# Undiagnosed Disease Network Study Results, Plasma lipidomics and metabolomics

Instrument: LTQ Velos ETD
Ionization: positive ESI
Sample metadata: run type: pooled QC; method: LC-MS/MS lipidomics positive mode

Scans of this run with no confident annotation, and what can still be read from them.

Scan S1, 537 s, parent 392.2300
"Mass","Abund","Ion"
"95.0855","482","C7H11+"
"97.0647","527","C6H9O+"
"99.0442","1000","C5H7O2+"
"109.1012","430","C8H13+"
"111.0449","252","C6H7O2+"
"111.0808","250","C7H11O+"
"113.0600","651","C6H9O2+"
"115.0756","420","C6H11O2+"
"123.0810","351","C8H11O+"
"137.1324","283","C10H17+"
"141.0924","223",""
"149.0235","741","C8H5O3+"
"157.0872","277","C8H13O3+"
"167.1056","240",""
"249.2590","240",""
"279.2338","279",""
"293.2474","298",""
"374.2488","239",""
Ion formula probably C18H34NO8+. This scan alone may not settle the call.

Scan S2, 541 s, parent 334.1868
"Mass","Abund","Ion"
"97.0647","740","C6H9O+"
"99.0440","604","C5H7O2+"
"101.0600","366","C5H9O2+"
"109.0652","174","C7H9O+"
"111.0446","185","C6H7O2+"
"111.0802","148","C7H11O+"
"113.0601","345","C6H9O2+"
"115.0757","350","C6H11O2+"
"119.0851","154","C9H11+"
"123.0815","245","C8H11O+"
"127.0748","145","C7H11O2+"
"131.0706","299","C6H11O3+"
"141.0919","149","C8H13O2+"
"157.0853","198","C8H13O3+"
"169.0864","333","C9H13O3+"
"215.1284","1000","C11H19O4+"
"241.2715","190",""
"316.1901","152",""
Ion formula probably C15H28NO7+. This spectrum alone may not be enough to confirm it.

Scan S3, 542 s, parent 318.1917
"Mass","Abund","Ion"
"95.0855","65","C7H11+"
"97.0648","407","C6H9O+"
"99.0440","1000","C5H7O2+"
"101.0597","142","C5H9O2+"
"109.0648","62","C7H9O+"
"111.0444","45","C6H7O2+"
"111.0805","49","C7H11O+"
"113.0595","83","C6H9O2+"
"115.0755","352","C6H11O2+"
"123.0809","67","C8H11O+"
"125.0600","44","C7H9O2+"
"141.0911","70","C8H13O2+"
"145.0499","41","C6H9O4+"
"157.0862","441","C8H13O3+"
"165.0921","54","C10H13O2+"
"169.0865","64","C9H13O3+"
"203.0921","38",""
"318.1911","94","precursor"
C15H28NO6+; most likely C15H24O6 as [M+NH4]+. No structure assigned.
Candidates for C15H24O6 [M+NH4]+, with the chance of each: CC=COC1C(C2COC(C)(C)O2)OC2OC(C)(C)OC21 (11%); none of these (89%)

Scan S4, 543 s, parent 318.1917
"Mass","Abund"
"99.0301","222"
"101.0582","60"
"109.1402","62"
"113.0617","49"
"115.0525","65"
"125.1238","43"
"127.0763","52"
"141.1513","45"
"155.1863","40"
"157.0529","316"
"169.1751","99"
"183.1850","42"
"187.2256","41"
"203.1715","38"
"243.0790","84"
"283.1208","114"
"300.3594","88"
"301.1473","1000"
Ion formula C15H28NO6+; adduct and structure open. This scan alone may not settle the call. Some main peaks are unassigned, so the spectrum may be mixed.

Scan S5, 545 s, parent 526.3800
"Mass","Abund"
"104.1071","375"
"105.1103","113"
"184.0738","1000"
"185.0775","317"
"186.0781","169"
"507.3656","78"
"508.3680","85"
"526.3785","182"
Ion formula probably C26H55NO7P+. What was isolated is the M+2 isotope of that ion.

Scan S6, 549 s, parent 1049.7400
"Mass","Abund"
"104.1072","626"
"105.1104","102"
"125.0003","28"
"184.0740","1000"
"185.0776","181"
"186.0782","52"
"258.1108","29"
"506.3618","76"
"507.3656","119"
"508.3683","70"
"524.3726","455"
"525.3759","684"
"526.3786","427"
Ion formula probably C52H109N2O14P2+. What was isolated is the M+2 isotope of that ion.

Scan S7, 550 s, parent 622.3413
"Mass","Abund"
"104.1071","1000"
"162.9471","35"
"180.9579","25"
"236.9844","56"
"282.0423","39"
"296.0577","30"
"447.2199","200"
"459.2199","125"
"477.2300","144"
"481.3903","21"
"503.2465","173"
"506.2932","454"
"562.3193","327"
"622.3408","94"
Precursor loses C2H4O2 to 562.3193. Low-mass fragments fit 104.1071 C5H14NO+. Commonly read as 104.1071 (choline), though other structures fit. No confident formula. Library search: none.

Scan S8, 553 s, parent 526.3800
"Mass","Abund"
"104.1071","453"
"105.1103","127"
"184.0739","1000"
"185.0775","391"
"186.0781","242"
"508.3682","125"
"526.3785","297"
Ion formula probably C26H55NO7P+. Class: Glycerophospholipids. What was isolated is the M+2 isotope of that ion.

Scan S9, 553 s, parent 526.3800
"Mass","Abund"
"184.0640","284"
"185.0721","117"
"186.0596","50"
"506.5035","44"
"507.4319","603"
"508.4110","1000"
Ion formula probably C26H55NO7P+. What was isolated is the M+2 isotope of that ion.

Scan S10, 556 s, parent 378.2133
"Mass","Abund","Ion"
"95.0858","201","C7H11+"
"97.0648","639","C6H9O+"
"99.0441","1000","C5H7O2+"
"101.0599","504","C5H9O2+"
"109.1012","176","C8H13+"
"111.0803","205","C7H11O+"
"112.0704","166",""
"113.0605","343","C6H9O2+"
"115.0759","430","C6H11O2+"
"118.1271","193",""
"123.0807","533","C8H11O+"
"131.0709","242","C6H11O3+"
"137.0971","181","C9H13O+"
"141.0907","500","C8H13O2+"
"142.0997","372",""
"231.1878","165",""
"329.3275","180",""
"360.1710","160",""
Ion formula probably C17H32NO8+. This spectrum alone may not be enough to confirm it.

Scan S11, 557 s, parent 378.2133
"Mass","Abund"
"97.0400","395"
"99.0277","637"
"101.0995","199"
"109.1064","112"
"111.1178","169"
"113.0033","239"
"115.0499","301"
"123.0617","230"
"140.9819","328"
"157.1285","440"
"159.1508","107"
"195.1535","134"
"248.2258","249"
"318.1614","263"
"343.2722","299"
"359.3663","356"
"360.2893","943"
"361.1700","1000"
Low-mass fragments fit 115.0499 C4H7N2O2+, 111.1178 C8H15+, 97.0400 C4H5N2O+. No confident formula. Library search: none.

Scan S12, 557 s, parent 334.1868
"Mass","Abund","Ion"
"91.0540","136","C7H7+"
"95.0844","133",""
"97.0647","446","C6H9O+"
"99.0442","608","C5H7O2+"
"101.0596","341","C5H9O2+"
"109.0644","185","C7H9O+"
"111.0809","177","C7H11O+"
"113.0601","305","C6H9O2+"
"115.0754","353","C6H11O2+"
"123.0807","218","C8H11O+"
"131.0709","254","C6H11O3+"
"137.0608","124","C8H9O2+"
"169.0862","240","C9H13O3+"
"215.1283","1000","C11H19O4+"
"225.2632","135",""
"241.2715","144",""
"257.2662","118",""
"316.1905","121",""
Ion formula probably C15H28NO7+. This spectrum alone may not be enough to confirm it.

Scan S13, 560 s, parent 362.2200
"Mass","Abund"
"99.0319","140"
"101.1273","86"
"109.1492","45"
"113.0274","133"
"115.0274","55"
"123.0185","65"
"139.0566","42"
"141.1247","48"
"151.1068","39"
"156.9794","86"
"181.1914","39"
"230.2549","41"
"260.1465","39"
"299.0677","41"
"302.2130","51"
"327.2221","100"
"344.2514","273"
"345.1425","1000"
Ion formula C17H32NO7+; adduct and structure open. This scan alone may not settle the call. Some main peaks are unassigned, so the spectrum may be mixed.

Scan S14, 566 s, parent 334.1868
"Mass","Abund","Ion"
"95.0856","199","C7H11+"
"97.0647","461","C6H9O+"
"99.0440","425","C5H7O2+"
"101.0598","348","C5H9O2+"
"113.0599","315","C6H9O2+"
"115.0754","389","C6H11O2+"
"123.0807","173","C8H11O+"
"125.0600","156","C7H9O2+"
"131.0710","233","C6H11O3+"
"137.0961","155","C9H13O+"
"157.0854","152","C8H13O3+"
"169.0854","216","C9H13O3+"
"193.1215","126",""
"215.1284","1000","C11H19O4+"
"241.2730","188",""
"316.1668","154",""
"316.2291","127",""
"334.1875","801","precursor"
Ion formula probably C15H28NO7+. This spectrum alone may not be enough to confirm it.

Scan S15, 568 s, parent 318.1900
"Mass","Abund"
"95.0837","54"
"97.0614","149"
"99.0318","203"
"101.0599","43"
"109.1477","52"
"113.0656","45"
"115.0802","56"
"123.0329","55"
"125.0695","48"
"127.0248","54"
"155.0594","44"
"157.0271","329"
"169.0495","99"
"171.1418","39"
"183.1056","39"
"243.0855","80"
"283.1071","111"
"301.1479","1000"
Ion formula C15H28NO6+; adduct and structure open. This scan alone may not settle the call. Some main peaks are unassigned, so the spectrum may be mixed.

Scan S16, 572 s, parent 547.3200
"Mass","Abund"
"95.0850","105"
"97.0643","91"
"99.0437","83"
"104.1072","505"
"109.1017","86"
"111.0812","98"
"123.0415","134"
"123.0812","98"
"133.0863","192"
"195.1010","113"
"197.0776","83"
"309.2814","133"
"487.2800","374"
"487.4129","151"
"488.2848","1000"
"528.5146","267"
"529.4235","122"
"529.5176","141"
Low-mass fragments fit 133.0863 C6H13O3+, 123.0812 C8H11O+, 111.0812 C7H11O+, 109.1017 C8H13+, 104.1072 C5H14NO+, 95.0850 C7H11+. Commonly read as 133.0863 (polyethylene glycol unit), 104.1072 (choline), though other structures fit. No confident formula. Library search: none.

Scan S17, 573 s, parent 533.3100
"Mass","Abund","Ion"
"97.0645","223","C6H9O+"
"99.0442","274","C5H7O2+"
"109.1017","203","C8H13+"
"113.0602","260","C6H9O2+"
"123.0421","344","C5H8NaO2+"
"123.0808","185","C8H11O+"
"123.1157","202",""
"137.0580","246","C6H10NaO2+"
"177.1138","235",""
"181.0844","165","C8H14NaO3+"
"195.0997","186","C9H16NaO3+"
"197.0798","209","C8H14NaO4+"
"255.1207","339","C11H20NaO5+"
"265.2155","233",""
"279.2312","407",""
"473.2997","308",""
"497.4381","495",""
"515.4484","1000",""
Ion formula probably C28H46NaO8+. This scan alone may not settle the call.

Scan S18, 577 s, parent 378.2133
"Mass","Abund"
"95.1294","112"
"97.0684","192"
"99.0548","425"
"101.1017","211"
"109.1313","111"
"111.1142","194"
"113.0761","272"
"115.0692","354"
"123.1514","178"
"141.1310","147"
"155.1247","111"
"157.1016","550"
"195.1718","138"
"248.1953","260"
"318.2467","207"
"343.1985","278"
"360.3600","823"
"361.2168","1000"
Low-mass fragments fit 157.1016 C12H13+, 99.0548 C4H7N2O+. No confident formula. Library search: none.

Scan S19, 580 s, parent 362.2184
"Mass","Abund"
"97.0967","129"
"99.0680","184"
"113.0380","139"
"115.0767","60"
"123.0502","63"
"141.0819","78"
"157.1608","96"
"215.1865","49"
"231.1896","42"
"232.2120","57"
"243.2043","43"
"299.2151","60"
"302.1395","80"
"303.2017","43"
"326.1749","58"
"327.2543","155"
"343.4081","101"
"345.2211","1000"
Ion formula probably C17H32NO7+. This scan alone may not settle the call. Some main peaks are unassigned, so the spectrum may be mixed.

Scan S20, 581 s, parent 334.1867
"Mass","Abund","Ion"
"95.0856","194","C7H11+"
"97.0648","765","C6H9O+"
"99.0442","637","C5H7O2+"
"101.0600","487","C5H9O2+"
"109.0652","203","C7H9O+"
"109.1017","157","C8H13+"
"111.0800","167","C7H11O+"
"113.0602","524","C6H9O2+"
"115.0757","545","C6H11O2+"
"123.0805","256","C8H11O+"
"125.0608","185","C7H9O2+"
"131.0707","316","C6H11O3+"
"157.0878","194",""
"169.0872","437","C9H13O3+"
"215.1284","1000","C11H19O4+"
"241.2712","204",""
"316.1584","146",""
"316.1858","184",""
C15H28NO7+; most likely C15H24O7 as [M+NH4]+. No structure assigned. This scan alone may not settle the call.

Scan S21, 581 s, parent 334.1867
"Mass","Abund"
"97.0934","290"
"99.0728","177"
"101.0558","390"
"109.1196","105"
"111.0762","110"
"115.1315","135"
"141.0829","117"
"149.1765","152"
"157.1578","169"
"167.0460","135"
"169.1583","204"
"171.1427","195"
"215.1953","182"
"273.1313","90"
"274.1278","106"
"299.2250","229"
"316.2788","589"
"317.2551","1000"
Ion formula C15H28NO7+; adduct and structure open. This scan alone may not settle the call. Some main peaks are unassigned, so the spectrum may be mixed.

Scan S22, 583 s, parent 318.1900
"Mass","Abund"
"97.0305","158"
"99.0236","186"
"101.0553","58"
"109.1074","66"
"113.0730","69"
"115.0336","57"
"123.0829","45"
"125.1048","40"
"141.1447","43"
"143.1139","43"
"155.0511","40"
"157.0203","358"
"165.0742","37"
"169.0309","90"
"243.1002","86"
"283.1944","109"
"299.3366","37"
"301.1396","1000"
Ion formula probably C15H28NO6+. This scan alone may not settle the call. Some main peaks are unassigned, so the spectrum may be mixed.

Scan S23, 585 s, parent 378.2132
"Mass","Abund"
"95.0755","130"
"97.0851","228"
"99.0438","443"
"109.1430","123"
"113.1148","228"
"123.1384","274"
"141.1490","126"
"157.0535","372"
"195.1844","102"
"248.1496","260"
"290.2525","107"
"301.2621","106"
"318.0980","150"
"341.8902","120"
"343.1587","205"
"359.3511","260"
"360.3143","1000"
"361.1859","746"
Precursor loses NH3 to 361.1859. No confident formula. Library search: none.

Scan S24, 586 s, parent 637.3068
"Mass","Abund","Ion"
"147.1174","15","C11H15+"
"260.9941","7",""
"337.0248","37","C11H15O8P2+"
"355.2166","10","C16H37O4P2+"
"356.2202","10",""
"363.1750","7",""
"393.0877","119","C15H23O8P2+"
"413.0554","5","C17H19O8P2+"
"449.1504","30","C19H31O8P2+"
"469.1191","13","C21H27O8P2+"
"525.1824","45","C25H35O8P2+"
"581.2443","115","C29H43O8P2+ (C4H8 lost)"
"637.3074","1000","precursor"
Ion formula probably C33H51O8P2+.
Candidates for C33H50O8P2 [M+H]+, with the chance of each: CC(C)(C)c1ccc(OP2(=O)OCC3(CO2)COP(=O)(Oc2ccc(C(C)(C)C)cc2C(C)(C)C)OC3)c(C(C)(C)C)c1 (47%); none of these (53%)

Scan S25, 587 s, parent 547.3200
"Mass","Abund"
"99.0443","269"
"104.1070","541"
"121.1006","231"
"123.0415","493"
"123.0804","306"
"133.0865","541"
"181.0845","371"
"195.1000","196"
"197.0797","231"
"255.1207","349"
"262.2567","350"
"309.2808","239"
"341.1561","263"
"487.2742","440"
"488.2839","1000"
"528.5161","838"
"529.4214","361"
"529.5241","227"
Low-mass fragments fit 133.0865 C6H13O3+, 121.1006 C9H13+, 104.1070 C5H14NO+, 99.0443 C5H7O2+. Commonly read as 133.0865 (polyethylene glycol unit), 104.1070 (choline), though other structures fit. No confident formula. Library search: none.
